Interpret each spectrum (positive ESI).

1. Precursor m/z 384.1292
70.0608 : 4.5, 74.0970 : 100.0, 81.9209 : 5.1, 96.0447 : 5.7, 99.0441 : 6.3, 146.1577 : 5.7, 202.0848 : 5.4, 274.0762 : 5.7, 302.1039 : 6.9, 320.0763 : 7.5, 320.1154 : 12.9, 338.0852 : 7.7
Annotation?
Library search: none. No formula scored well. Low-mass fragments fit 99.0441 C5H7O2+, 96.0447 C5H6NO+, 74.0970 C4H12N+. Eluted at 89 s.

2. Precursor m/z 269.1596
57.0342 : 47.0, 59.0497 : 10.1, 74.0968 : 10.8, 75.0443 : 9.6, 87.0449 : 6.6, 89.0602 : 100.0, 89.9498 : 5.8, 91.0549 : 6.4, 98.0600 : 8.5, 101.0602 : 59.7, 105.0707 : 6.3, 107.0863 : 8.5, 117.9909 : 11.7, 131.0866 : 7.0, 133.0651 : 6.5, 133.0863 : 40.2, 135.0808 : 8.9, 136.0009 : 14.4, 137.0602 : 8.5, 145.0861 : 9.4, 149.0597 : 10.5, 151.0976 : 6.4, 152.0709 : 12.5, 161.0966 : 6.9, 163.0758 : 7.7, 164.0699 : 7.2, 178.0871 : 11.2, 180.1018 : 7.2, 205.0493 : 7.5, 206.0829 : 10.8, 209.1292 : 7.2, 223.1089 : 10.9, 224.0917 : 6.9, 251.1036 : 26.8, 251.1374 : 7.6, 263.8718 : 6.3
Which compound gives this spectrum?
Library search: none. No formula scored well. Low-mass fragments fit 152.0709 C8H10NO2+, 133.0863 C6H13O3+, 98.0600 C5H8NO+, 91.0549 C7H7+, 89.0602 C4H9O2+, 75.0443 C3H7O2+, 74.0968 C4H12N+, 59.0497 C3H7O+. Possible markers: 133.0863 (polyethylene glycol unit), 89.0602 (polyethylene glycol unit). Eluted at 96 s.

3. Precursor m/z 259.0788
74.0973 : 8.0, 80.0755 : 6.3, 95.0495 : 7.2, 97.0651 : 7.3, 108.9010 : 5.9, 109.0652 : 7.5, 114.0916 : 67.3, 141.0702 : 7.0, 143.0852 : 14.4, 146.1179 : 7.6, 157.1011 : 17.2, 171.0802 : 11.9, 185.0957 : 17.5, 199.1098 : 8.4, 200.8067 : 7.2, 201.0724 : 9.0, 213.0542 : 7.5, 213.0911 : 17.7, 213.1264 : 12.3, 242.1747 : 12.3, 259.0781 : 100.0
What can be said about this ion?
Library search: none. No formula scored well. Low-mass fragments fit 157.1011 C12H13+, 141.0702 C11H9+, 109.0652 C7H9O+, 97.0651 C6H9O+, 95.0495 C6H7O+. Eluted at 136 s.

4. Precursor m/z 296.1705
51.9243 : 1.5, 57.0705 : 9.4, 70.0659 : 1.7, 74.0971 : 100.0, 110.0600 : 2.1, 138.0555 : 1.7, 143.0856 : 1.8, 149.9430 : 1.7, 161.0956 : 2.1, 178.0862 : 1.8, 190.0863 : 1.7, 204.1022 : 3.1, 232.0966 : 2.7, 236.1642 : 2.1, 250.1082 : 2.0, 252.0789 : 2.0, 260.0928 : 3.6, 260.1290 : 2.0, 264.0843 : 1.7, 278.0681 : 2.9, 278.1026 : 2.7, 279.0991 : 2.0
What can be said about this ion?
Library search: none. Candidate ion formulas, none certain: C12H26NO7+ (score 0.44, explains 39%). Low-mass fragments fit 74.0971 C4H12N+. Eluted at 86 s.

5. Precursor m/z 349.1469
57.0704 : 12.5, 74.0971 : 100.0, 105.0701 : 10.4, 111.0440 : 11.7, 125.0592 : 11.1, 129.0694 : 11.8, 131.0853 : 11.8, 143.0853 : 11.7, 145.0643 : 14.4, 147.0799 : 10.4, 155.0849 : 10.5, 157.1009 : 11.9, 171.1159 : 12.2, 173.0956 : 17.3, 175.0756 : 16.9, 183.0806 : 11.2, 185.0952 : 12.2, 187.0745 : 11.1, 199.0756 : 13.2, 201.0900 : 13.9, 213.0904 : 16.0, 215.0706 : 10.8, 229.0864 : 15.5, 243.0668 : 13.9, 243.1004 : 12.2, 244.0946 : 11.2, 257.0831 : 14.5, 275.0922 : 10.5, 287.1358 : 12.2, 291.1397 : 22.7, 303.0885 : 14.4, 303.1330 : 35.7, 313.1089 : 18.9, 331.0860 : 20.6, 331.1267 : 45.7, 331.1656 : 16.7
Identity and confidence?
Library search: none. No formula scored well. Low-mass fragments fit 111.0440 C6H7O2+, 105.0701 C8H9+, 74.0971 C4H12N+, 57.0704 C4H9+. Eluted at 126 s.

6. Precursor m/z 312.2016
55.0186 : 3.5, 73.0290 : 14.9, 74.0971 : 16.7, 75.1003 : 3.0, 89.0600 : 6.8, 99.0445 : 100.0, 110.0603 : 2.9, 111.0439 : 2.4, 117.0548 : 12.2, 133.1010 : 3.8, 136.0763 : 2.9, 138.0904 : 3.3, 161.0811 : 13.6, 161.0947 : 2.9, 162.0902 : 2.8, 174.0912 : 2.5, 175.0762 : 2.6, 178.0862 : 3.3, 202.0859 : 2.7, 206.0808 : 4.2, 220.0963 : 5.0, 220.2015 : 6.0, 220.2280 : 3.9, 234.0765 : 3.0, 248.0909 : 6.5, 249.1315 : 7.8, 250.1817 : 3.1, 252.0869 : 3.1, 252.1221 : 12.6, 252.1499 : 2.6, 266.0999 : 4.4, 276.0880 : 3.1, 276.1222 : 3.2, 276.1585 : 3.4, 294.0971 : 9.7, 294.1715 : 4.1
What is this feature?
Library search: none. Candidate ion formulas, none certain: C13H30NO7+ (score 0.54, explains 49%). Under C13H30NO7+: fragment formulas: 161.0811 C7H13O4+, 117.0548 C5H9O3+, 99.0445 C5H7O2+, 89.0600 C4H9O2+, 73.0290 C3H5O2+. Eluted at 134 s.

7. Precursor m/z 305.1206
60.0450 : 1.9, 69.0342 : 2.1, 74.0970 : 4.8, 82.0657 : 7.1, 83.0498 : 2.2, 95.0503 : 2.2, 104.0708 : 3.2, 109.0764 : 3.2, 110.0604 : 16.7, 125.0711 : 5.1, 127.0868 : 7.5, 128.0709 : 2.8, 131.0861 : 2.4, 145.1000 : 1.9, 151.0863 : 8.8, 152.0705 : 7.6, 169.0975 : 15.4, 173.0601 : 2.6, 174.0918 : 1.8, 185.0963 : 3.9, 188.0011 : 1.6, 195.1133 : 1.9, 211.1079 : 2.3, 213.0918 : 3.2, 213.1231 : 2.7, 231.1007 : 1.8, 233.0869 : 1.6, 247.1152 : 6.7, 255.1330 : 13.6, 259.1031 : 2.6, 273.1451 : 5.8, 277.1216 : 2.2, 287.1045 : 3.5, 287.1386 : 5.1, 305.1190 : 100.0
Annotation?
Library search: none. No formula scored well. Low-mass fragments fit 169.0975 C8H13N2O2+, 152.0705 C8H10NO2+, 131.0861 C10H11+, 128.0709 C6H10NO2+, 127.0868 C6H11N2O+, 125.0711 C6H9N2O+, 110.0604 C6H8NO+, 109.0764 C6H9N2+, 104.0708 C4H10NO2+, 83.0498 C5H7O+, 82.0657 C5H8N+, 74.0970 C4H12N+, 60.0450 C2H6NO+. Eluted at 97 s.

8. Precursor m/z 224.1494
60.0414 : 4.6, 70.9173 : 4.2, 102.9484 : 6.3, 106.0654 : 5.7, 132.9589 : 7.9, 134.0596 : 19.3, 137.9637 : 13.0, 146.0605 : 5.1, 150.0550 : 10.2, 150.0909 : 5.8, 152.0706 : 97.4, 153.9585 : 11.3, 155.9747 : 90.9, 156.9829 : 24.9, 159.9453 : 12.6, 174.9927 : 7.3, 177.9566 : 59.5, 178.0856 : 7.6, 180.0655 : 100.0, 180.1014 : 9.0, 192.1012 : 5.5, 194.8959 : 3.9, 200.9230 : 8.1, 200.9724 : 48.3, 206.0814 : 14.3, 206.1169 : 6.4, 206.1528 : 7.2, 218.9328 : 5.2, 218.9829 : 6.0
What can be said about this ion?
Ion formula probably C9H22NO5+. Another ion of the same compound would help confirm this. Some main peaks are unassigned, so the spectrum may be mixed. Eluted at 77 s.

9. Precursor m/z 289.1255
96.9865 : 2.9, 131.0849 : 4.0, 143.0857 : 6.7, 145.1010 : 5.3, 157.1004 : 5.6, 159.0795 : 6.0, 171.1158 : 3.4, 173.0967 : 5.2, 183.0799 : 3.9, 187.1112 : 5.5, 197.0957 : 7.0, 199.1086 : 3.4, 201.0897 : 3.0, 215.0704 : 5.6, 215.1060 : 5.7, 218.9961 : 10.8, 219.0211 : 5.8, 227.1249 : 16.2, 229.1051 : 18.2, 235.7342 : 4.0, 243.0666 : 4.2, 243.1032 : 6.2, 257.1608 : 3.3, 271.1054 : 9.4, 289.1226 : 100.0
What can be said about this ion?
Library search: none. No formula scored well. Precursor loses C2H4O2 to 229.1051. Low-mass fragments fit 145.1010 C11H13+, 143.0857 C11H11+. Eluted at 125 s.

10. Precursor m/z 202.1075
54.0346 : 11.5 (C3H4N+ (loss of C6H12O4)), 55.0549 : 11.1 (C4H7+ (loss of C5H9NO4)), 59.0499 : 17.4 (C3H7O+ (loss of C6H9NO3)), 60.0450 : 9.8 (C2H6NO+ (loss of C7H10O3)), 67.0550 : 8.9 (C5H7+ (loss of C4H9NO4)), 68.0034 : 6.7, 72.0451 : 16.3 (C3H6NO+ (loss of C6H10O3)), 75.0446 : 17.4 (C3H7O2+ (loss of C6H9NO2)), 82.0656 : 8.8 (C5H8N+ (loss of C4H8O4)), 83.0498 : 74.4 (C5H7O+ (loss of C4H9NO3)), 84.0451 : 45.8 (C4H6NO+ (loss of C5H10O3)), 85.0654 : 7.9 (C5H9O+ (loss of C4H7NO3)), 86.0606 : 24.9 (C4H8NO+ (loss of C5H8O3)), 95.0607 : 58.2, 97.0647 : 12.7, 99.0442 : 15.9 (C5H7O2+ (loss of C4H9NO2)), 100.0762 : 15.0 (C5H10NO+ (loss of C4H6O3)), 110.0604 : 79.4 (C6H8NO+ (loss of C3H8O3)), 111.0453 : 43.8, 111.0554 : 100.0, 114.0551 : 12.3 (C5H8NO2+ (loss of C4H8O2)), 114.0914 : 11.2 (C6H12NO+ (loss of C3H4O3)), 125.0598 : 24.6 (C7H9O2+ (loss of C2H7NO2)), 126.0551 : 17.7 (C6H8NO2+ (loss of C3H8O2)), 128.0709 : 41.8 (C6H10NO2+ (loss of C3H6O2)), 140.0707 : 13.4 (C7H10NO2+ (loss of C2H6O2)), 142.0864 : 26.6 (C7H12NO2+ (loss of C2H4O2)), 143.0704 : 18.0 (C7H11O3+ (loss of C2H5NO)), 152.0704 : 24.2 (C8H10NO2+ (loss of CH6O2)), 156.9755 : 12.1, 158.0957 : 16.0, 159.0224 : 12.6, 160.0972 : 10.2 (C7H14NO3+ (loss of C2H2O)), 170.0810 : 12.0 (C8H12NO3+ (loss of CH4O)), 184.0964 : 8.3 (C9H14NO3+ (loss of H2O)), 202.1058 : 20.9 (C9H16NO4+ (precursor))
What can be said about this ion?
Ion formula C9H16NO4+; adduct and structure open. Eluted at 104 s.

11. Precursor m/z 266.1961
55.0549 : 1.1, 57.0706 : 9.8 (C4H9+), 72.0812 : 1.3, 74.0970 : 100.0, 137.0949 : 1.0, 160.0757 : 1.6, 164.1068 : 1.3, 174.0908 : 1.7, 176.1061 : 1.5, 178.0860 : 1.3, 178.1589 : 8.2, 180.1015 : 1.0, 188.1062 : 1.3, 192.0647 : 1.0, 192.1014 : 2.1, 202.0867 : 1.6, 204.1010 : 1.1, 206.0805 : 1.7, 208.0841 : 1.0, 216.1011 : 2.2, 220.0959 : 3.3, 220.9642 : 2.8, 220.9883 : 1.7, 234.0734 : 1.2, 234.1114 : 5.4, 248.0574 : 1.5, 248.0915 : 3.9, 248.1242 : 4.2, 249.1221 : 1.3
What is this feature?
Ion formula probably C12H28NO5+. This spectrum alone may not be enough to confirm it. Eluted at 125 s.

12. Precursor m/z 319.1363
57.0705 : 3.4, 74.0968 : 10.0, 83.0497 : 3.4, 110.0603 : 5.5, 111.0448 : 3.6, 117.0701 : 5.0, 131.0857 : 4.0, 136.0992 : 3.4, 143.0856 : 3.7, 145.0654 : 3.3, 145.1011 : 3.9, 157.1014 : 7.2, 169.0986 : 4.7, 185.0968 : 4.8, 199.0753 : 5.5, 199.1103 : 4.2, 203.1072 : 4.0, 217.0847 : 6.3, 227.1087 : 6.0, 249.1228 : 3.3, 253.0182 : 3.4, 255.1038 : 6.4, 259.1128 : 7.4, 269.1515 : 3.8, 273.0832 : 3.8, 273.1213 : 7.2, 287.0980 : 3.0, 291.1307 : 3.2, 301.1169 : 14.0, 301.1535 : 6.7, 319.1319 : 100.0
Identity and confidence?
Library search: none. No formula scored well. Low-mass fragments fit 157.1014 C12H13+, 145.1011 C11H13+, 143.0856 C11H11+, 131.0857 C10H11+, 117.0701 C9H9+, 110.0603 C6H8NO+, 83.0497 C5H7O+, 74.0968 C4H12N+. Eluted at 122 s.

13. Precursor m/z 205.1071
55.0185 : 9.6 (C3H3O+ (loss of C6H14O4)), 73.0290 : 5.3 (C3H5O2+ (loss of C6H12O3)), 89.0602 : 2.1, 99.0444 : 100.0 (C5H7O2+ (loss of C4H10O3)), 117.0548 : 1.7, 118.0653 : 1.9, 132.0810 : 1.5, 144.0809 : 3.2, 146.0600 : 17.7, 159.0924 : 1.8, 170.0601 : 1.0, 188.0706 : 17.9
Annotation?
Tentatively 2-[2-(2-hydroxyethoxy)ethoxy]ethyl prop-2-enoate, C=CC(=O)OCCOCCOCCO (C9H16O5, [M+H]+). Likely class: Carboxylic acids and derivatives. Eluted at 107 s.
Chance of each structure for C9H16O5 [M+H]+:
2-[2-(2-hydroxyethoxy)ethoxy]ethyl prop-2-enoate, C=CC(=O)OCCOCCOCCO: 0.50
not listed: 0.50

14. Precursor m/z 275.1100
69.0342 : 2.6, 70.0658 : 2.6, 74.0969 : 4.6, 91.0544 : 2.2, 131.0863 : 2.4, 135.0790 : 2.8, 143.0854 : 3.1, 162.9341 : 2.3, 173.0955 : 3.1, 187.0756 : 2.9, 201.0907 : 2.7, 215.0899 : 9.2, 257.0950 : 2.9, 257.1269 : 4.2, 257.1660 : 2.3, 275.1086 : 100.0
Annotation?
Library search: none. No formula scored well. Precursor loses C2H4O2 to 215.0899. Low-mass fragments fit 143.0854 C11H11+, 91.0544 C7H7+, 74.0969 C4H12N+. Possible markers: 91.0544 (benzyl or tropylium). Eluted at 96 s.

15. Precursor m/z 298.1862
59.0496 : 13.7 (C3H7O+), 74.0241 : 11.7 (C2H4NO2+), 74.0970 : 34.7 (C4H12N+), 87.0446 : 37.0 (C4H7O2+), 89.0602 : 71.7 (C4H9O2+), 90.0553 : 15.8 (C3H8NO2+), 95.0495 : 7.8 (C6H7O+), 96.0810 : 34.2 (C6H10N+), 103.0394 : 100.0 (C4H7O3+ (loss of C8H21NO4)), 121.0859 : 33.9 (C5H13O3+ (loss of C7H15NO4)), 131.0700 : 28.8 (C6H11O3+ (loss of C6H17NO4)), 133.0862 : 60.1 (C6H13O3+ (loss of C6H15NO4)), 138.0545 : 8.2 (C7H8NO2+ (loss of C5H20O5)), 147.0651 : 16.1 (C6H11O4+ (loss of C6H17NO3)), 147.0791 : 8.8, 163.0753 : 11.0 (C10H11O2+ (loss of C2H17NO5)), 168.1020 : 11.3 (C9H14NO2+ (loss of C3H14O5)), 175.0750 : 15.4, 177.0912 : 8.2, 178.0857 : 11.7, 186.1127 : 12.6 (C9H16NO3+ (loss of C3H12O4)), 206.0804 : 17.6, 207.1221 : 36.3, 220.0584 : 9.4, 224.1294 : 38.4, 227.1754 : 8.4, 234.0759 : 17.6, 234.1105 : 8.0, 235.1176 : 11.4 (C10H19O6+ (loss of C2H9NO)), 252.0866 : 17.3, 252.1227 : 22.0, 252.1596 : 7.9, 253.1258 : 24.7, 262.0719 : 14.3, 280.0815 : 21.5, 280.1187 : 20.4
Annotation?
Ion formula probably C12H28NO7+. Eluted at 111 s.

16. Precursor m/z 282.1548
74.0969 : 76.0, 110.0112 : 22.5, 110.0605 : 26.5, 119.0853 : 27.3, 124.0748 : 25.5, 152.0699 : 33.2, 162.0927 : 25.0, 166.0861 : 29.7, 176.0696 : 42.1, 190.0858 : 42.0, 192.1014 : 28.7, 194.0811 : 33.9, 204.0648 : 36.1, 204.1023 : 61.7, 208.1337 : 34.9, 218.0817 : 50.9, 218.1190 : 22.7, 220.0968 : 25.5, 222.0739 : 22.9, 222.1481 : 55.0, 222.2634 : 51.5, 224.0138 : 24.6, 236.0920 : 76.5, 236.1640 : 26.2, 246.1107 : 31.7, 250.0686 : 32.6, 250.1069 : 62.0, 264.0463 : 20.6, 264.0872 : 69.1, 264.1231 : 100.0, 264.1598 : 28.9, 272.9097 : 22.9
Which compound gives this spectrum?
Ion formula probably C11H24NO7+. This spectrum alone may not be enough to confirm it. Eluted at 114 s.

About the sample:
Source given for the study: environmental samples
Mass spectrometer: Q Exactive
Material: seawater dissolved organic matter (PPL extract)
Setting: shipboard incubation experiment
Method: LC-MS/MS positive mode, Q Exactive
Title: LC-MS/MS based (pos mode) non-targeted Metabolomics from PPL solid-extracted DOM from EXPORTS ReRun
